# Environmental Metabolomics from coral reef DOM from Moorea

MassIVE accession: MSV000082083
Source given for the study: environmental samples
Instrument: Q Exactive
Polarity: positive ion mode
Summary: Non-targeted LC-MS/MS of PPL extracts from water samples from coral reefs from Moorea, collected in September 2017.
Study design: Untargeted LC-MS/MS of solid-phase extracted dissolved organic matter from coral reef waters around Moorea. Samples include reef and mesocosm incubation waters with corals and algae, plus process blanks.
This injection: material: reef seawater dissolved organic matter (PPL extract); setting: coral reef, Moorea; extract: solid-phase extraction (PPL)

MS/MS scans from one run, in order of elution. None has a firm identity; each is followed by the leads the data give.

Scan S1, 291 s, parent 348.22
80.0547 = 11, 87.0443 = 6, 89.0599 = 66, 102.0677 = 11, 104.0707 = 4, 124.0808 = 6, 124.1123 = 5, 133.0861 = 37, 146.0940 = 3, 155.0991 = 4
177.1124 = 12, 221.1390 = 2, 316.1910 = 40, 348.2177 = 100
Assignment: Low-mass fragments fit 133.0861 C6H13O3+, 124.1123 C8H14N+, 104.0707 C4H10NO2+, 89.0599 C4H9O2+, 87.0443 C4H7O2+. Possible markers: 133.0861 (polyethylene glycol unit), 89.0599 (polyethylene glycol unit). No confident formula. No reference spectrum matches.

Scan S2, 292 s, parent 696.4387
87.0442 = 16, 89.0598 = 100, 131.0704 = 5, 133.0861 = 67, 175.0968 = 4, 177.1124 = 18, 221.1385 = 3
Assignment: Low-mass fragments fit 133.0861 C6H13O3+, 131.0704 C6H11O3+, 89.0598 C4H9O2+, 87.0442 C4H7O2+. Possible markers: 133.0861 (polyethylene glycol unit), 89.0598 (polyethylene glycol unit). No confident formula. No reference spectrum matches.

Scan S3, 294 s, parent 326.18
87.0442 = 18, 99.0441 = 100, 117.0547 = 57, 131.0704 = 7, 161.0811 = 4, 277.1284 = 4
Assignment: Low-mass fragments fit 131.0704 C6H11O3+, 117.0547 C5H9O3+, 99.0441 C5H7O2+, 87.0442 C4H7O2+. No confident formula. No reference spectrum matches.

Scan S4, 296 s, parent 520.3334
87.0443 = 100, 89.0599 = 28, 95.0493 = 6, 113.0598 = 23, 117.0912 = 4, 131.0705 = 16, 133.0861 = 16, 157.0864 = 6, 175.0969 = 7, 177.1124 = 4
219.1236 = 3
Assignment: Low-mass fragments fit 157.0864 C8H13O3+, 133.0861 C6H13O3+, 131.0705 C6H11O3+, 113.0598 C6H9O2+, 95.0493 C6H7O+, 89.0599 C4H9O2+, 87.0443 C4H7O2+. Possible markers: 133.0861 (polyethylene glycol unit), 89.0599 (polyethylene glycol unit). No confident formula. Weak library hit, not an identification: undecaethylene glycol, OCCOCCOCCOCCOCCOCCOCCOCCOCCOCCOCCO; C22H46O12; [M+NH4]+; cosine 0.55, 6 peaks.

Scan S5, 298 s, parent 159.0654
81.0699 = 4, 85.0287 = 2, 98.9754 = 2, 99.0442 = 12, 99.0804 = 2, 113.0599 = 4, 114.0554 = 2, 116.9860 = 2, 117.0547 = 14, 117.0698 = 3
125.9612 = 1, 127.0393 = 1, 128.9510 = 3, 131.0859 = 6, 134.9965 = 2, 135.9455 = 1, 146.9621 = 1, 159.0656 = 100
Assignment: Low-mass fragments fit 127.0393 C6H7O3+, 117.0547 C5H9O3+, 114.0554 C5H8NO2+, 113.0599 C6H9O2+, 99.0804 C6H11O+, 99.0442 C5H7O2+, 85.0287 C4H5O2+, 81.0699 C6H9+. No confident formula. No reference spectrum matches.

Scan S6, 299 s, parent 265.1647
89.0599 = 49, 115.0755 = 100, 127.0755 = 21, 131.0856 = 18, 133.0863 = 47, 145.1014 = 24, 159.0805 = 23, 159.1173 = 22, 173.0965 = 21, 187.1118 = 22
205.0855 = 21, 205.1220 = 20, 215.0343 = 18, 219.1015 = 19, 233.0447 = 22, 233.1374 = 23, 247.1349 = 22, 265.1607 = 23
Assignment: Low-mass fragments fit 133.0863 C6H13O3+, 115.0755 C6H11O2+, 89.0599 C4H9O2+. Possible markers: 133.0863 (polyethylene glycol unit), 89.0599 (polyethylene glycol unit). No confident formula. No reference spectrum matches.

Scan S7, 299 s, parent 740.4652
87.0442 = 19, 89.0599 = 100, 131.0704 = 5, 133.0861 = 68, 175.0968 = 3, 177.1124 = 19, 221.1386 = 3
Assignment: Low-mass fragments fit 133.0861 C6H13O3+, 131.0704 C6H11O3+, 89.0599 C4H9O2+, 87.0442 C4H7O2+. Possible markers: 133.0861 (polyethylene glycol unit), 89.0599 (polyethylene glycol unit). No confident formula. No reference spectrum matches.

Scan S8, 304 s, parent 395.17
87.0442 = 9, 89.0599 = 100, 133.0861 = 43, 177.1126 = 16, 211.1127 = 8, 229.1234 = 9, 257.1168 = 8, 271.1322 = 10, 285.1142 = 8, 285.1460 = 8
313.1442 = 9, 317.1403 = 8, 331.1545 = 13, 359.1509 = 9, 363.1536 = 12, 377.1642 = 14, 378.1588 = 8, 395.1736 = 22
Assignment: Low-mass fragments fit 133.0861 C6H13O3+, 89.0599 C4H9O2+, 87.0442 C4H7O2+. Possible markers: 133.0861 (polyethylene glycol unit), 89.0599 (polyethylene glycol unit). No confident formula. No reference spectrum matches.

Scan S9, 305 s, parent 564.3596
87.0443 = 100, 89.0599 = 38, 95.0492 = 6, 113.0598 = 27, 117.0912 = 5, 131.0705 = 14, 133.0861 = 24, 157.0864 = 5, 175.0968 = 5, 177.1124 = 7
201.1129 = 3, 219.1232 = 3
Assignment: Low-mass fragments fit 157.0864 C8H13O3+, 133.0861 C6H13O3+, 131.0705 C6H11O3+, 117.0912 C6H13O2+, 113.0598 C6H9O2+, 95.0492 C6H7O+, 89.0599 C4H9O2+, 87.0443 C4H7O2+. Possible markers: 133.0861 (polyethylene glycol unit), 89.0599 (polyethylene glycol unit). No confident formula. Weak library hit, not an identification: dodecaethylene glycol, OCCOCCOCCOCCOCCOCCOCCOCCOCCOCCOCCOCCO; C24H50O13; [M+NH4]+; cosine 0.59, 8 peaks.

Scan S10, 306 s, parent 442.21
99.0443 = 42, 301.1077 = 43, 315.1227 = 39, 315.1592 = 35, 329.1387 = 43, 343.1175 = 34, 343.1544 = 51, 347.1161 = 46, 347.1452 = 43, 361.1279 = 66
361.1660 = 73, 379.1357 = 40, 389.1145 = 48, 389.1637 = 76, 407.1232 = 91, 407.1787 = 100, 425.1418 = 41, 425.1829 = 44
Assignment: Low-mass fragments fit 99.0443 C5H7O2+. No confident formula. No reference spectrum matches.

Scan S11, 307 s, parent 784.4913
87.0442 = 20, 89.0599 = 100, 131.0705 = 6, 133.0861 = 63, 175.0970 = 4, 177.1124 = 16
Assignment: Low-mass fragments fit 133.0861 C6H13O3+, 131.0705 C6H11O3+, 89.0599 C4H9O2+, 87.0442 C4H7O2+. Possible markers: 133.0861 (polyethylene glycol unit), 89.0599 (polyethylene glycol unit). No confident formula. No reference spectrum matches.

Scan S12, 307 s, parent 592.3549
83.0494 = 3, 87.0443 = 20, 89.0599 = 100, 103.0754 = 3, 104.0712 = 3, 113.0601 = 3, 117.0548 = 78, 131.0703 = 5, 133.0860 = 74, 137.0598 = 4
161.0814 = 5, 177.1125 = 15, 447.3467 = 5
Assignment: Low-mass fragments fit 133.0860 C6H13O3+, 131.0703 C6H11O3+, 117.0548 C5H9O3+, 89.0599 C4H9O2+, 87.0443 C4H7O2+. Possible markers: 133.0860 (polyethylene glycol unit), 89.0599 (polyethylene glycol unit). No confident formula. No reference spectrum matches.

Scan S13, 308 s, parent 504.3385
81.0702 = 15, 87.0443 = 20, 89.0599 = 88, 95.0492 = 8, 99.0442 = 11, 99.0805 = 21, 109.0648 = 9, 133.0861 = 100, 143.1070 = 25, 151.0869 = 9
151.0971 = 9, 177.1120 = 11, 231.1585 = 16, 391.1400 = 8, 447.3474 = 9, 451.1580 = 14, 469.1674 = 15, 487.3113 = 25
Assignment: Low-mass fragments fit 151.0971 C6H15O4+, 151.0869 C8H11N2O+, 143.1070 C8H15O2+, 133.0861 C6H13O3+, 109.0648 C7H9O+, 99.0805 C6H11O+, 99.0442 C5H7O2+, 95.0492 C6H7O+, 89.0599 C4H9O2+, 87.0443 C4H7O2+, 81.0702 C6H9+. Possible markers: 133.0861 (polyethylene glycol unit), 89.0599 (polyethylene glycol unit). No confident formula. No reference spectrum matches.

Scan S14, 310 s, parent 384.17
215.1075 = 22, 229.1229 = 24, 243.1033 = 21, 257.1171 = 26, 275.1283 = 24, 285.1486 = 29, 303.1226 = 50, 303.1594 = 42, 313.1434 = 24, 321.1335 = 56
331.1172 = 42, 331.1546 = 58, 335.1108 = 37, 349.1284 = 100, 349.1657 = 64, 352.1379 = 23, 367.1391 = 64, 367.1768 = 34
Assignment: Reads as metal adduct ion. Estimated probability 0.78.

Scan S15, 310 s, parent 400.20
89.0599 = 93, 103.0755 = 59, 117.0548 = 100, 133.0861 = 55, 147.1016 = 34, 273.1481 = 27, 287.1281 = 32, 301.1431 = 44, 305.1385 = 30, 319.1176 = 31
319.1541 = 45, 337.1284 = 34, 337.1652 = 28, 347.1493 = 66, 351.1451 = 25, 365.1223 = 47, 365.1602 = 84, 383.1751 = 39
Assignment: Low-mass fragments fit 147.1016 C7H15O3+, 133.0861 C6H13O3+, 117.0548 C5H9O3+, 103.0755 C5H11O2+, 89.0599 C4H9O2+. Possible markers: 133.0861 (polyethylene glycol unit), 89.0599 (polyethylene glycol unit). No confident formula. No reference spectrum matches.

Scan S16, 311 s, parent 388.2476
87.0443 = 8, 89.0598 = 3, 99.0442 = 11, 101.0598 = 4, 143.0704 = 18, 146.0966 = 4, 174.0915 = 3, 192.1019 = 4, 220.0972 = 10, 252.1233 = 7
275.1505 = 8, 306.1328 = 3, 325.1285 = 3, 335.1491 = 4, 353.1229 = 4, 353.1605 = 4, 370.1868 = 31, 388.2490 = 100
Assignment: Low-mass fragments fit 146.0966 C10H12N+, 143.0704 C7H11O3+, 101.0598 C5H9O2+, 99.0442 C5H7O2+, 89.0598 C4H9O2+, 87.0443 C4H7O2+. No confident formula. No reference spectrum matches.

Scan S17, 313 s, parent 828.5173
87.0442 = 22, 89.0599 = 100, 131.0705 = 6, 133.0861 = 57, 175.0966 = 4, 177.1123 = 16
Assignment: Low-mass fragments fit 133.0861 C6H13O3+, 131.0705 C6H11O3+, 89.0599 C4H9O2+, 87.0442 C4H7O2+. Possible markers: 133.0861 (polyethylene glycol unit), 89.0599 (polyethylene glycol unit). No confident formula. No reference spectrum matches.

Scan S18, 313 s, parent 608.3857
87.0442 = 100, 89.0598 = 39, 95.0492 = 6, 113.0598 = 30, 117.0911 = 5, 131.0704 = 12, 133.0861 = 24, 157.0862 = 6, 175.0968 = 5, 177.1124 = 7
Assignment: Low-mass fragments fit 157.0862 C8H13O3+, 133.0861 C6H13O3+, 131.0704 C6H11O3+, 117.0911 C6H13O2+, 113.0598 C6H9O2+, 95.0492 C6H7O+, 89.0598 C4H9O2+, 87.0442 C4H7O2+. Possible markers: 133.0861 (polyethylene glycol unit), 89.0598 (polyethylene glycol unit). No confident formula. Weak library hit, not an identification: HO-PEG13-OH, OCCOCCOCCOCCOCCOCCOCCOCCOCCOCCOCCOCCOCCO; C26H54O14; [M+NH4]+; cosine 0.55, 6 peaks.

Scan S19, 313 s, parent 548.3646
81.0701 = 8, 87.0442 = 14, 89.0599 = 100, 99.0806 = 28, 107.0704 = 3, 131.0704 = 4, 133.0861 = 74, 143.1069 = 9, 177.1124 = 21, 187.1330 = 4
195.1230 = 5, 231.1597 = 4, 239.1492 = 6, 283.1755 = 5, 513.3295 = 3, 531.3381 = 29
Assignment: Low-mass fragments fit 143.1069 C8H15O2+, 133.0861 C6H13O3+, 99.0806 C6H11O+, 89.0599 C4H9O2+, 87.0442 C4H7O2+, 81.0701 C6H9+. Possible markers: 133.0861 (polyethylene glycol unit), 89.0599 (polyethylene glycol unit). No confident formula. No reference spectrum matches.

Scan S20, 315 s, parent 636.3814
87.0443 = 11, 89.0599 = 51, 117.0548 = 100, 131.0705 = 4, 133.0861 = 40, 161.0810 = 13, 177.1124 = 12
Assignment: Low-mass fragments fit 161.0810 C7H13O4+, 133.0861 C6H13O3+, 117.0548 C5H9O3+, 89.0599 C4H9O2+, 87.0443 C4H7O2+. Possible markers: 133.0861 (polyethylene glycol unit), 89.0599 (polyethylene glycol unit). No confident formula. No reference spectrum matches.

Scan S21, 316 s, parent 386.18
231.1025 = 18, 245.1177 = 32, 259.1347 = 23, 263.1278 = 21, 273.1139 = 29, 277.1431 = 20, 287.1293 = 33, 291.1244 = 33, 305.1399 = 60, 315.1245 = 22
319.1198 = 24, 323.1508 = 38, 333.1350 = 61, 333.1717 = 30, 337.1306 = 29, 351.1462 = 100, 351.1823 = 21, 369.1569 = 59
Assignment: No confident formula. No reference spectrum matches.

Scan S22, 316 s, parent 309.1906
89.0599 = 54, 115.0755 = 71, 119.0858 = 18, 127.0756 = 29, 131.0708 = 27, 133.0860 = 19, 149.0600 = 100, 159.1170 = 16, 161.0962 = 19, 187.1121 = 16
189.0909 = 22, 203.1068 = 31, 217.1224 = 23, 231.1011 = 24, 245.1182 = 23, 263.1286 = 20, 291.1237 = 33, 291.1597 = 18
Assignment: Low-mass fragments fit 133.0860 C6H13O3+, 131.0708 C6H11O3+, 115.0755 C6H11O2+, 89.0599 C4H9O2+. Possible markers: 133.0860 (polyethylene glycol unit), 89.0599 (polyethylene glycol unit). No confident formula. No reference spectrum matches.

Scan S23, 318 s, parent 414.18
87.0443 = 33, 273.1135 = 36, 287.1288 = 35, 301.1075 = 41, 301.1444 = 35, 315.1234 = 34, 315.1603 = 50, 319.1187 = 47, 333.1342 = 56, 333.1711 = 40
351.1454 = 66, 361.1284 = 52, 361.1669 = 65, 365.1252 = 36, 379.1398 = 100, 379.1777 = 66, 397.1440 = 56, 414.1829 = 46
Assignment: Reads as metal adduct ion. Estimated probability 0.67.

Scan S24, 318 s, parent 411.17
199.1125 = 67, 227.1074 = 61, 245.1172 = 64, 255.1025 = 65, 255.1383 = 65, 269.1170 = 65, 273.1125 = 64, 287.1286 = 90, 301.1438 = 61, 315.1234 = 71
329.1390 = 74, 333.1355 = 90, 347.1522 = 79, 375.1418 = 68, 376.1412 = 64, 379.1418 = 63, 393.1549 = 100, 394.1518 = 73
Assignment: Likely calcium adduct ion: CaC16H34NO6Cl+. Estimated probability 0.74.

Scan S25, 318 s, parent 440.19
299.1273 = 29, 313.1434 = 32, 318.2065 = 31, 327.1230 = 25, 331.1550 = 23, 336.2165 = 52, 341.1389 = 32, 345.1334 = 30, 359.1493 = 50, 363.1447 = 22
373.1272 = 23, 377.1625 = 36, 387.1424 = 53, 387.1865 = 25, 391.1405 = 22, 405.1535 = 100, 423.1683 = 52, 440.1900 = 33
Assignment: No confident formula. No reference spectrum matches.
